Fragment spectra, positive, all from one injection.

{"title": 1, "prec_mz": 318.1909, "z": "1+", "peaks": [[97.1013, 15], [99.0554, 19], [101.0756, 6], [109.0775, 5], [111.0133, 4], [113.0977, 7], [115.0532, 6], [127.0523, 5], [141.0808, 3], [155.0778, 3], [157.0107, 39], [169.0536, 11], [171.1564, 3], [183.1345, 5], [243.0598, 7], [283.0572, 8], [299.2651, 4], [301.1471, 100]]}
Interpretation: Ion formula C15H28NO6+; adduct and structure open. This scan alone may not settle the call. Much of the strong signal is not assigned to this ion. Observed at 8.4 min.

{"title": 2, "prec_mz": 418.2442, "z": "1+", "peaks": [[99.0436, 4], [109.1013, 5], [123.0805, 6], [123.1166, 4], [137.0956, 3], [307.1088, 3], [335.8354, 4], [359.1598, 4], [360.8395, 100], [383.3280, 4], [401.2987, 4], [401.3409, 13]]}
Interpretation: Best ion formula, uncertain: C20H36NO8+. This scan alone may not settle the call. Much of the strong signal is not assigned to this ion. Observed at 8.4 min.

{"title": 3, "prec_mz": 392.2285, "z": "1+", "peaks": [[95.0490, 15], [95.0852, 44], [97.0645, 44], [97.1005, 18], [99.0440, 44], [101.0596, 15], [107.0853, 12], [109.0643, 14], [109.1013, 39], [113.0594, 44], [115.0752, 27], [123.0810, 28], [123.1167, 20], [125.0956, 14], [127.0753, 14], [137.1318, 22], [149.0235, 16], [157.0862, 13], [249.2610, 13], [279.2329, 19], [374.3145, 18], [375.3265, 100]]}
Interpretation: By mass alone: 157.0862 C8H13O3+, 137.1318 C10H17+, 127.0753 C7H11O2+, 123.1167 C9H15+, 123.0810 C8H11O+, 109.1013 C8H13+, 107.0853 C8H11+, 97.1005 C7H13+, 95.0852 C7H11+. Formula: undetermined. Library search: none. Observed at 8.5 min.

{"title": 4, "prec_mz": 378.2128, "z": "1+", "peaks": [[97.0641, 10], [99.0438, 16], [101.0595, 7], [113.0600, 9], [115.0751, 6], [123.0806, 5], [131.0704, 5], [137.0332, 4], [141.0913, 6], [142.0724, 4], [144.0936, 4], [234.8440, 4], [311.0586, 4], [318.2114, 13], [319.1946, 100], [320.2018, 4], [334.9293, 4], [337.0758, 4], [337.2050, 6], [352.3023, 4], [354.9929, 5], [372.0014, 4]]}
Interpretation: By mass alone: 141.0913 C8H13O2+, 131.0704 C6H11O3+, 123.0806 C8H11O+, 113.0600 C6H9O2+. Formula: undetermined. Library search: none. Observed at 8.5 min.

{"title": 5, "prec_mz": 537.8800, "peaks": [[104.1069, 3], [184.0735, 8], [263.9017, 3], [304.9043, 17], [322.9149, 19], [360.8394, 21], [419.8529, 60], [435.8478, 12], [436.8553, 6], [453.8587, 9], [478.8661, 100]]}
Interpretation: Reads as inorganic or metal-containing ion. Observed at 8.5 min.

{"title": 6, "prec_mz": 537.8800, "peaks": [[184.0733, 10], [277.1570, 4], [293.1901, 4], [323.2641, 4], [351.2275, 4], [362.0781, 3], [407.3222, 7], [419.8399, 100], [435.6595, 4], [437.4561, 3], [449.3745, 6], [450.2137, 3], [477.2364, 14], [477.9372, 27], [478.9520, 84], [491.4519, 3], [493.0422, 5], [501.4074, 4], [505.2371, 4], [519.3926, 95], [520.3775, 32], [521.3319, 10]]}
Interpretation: Reads as inorganic or metal-containing ion. This scan alone may not settle the call. Observed at 8.5 min.

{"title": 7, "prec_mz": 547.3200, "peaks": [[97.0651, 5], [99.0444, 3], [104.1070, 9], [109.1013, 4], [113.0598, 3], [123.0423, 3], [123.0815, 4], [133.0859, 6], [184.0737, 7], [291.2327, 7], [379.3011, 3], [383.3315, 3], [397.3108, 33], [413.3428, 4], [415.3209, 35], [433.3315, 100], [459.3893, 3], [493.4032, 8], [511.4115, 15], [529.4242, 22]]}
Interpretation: By mass alone: 133.0859 C6H13O3+, 104.1070 C5H14NO+. Candidate ion formulas, none certain: C30H47N2O5S+ 0.16. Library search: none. Observed at 8.5 min.

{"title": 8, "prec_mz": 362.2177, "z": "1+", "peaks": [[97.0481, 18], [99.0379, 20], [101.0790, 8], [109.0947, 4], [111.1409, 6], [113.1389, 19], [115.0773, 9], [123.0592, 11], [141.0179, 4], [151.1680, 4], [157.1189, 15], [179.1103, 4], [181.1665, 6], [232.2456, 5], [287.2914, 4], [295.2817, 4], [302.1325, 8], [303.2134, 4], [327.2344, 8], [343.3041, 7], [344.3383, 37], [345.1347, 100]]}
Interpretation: Best ion formula, uncertain: C17H32NO7+. This scan alone may not settle the call. Observed at 8.6 min.

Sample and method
Source: Homo sapiens
Acquired on: LTQ Velos ETD
Sample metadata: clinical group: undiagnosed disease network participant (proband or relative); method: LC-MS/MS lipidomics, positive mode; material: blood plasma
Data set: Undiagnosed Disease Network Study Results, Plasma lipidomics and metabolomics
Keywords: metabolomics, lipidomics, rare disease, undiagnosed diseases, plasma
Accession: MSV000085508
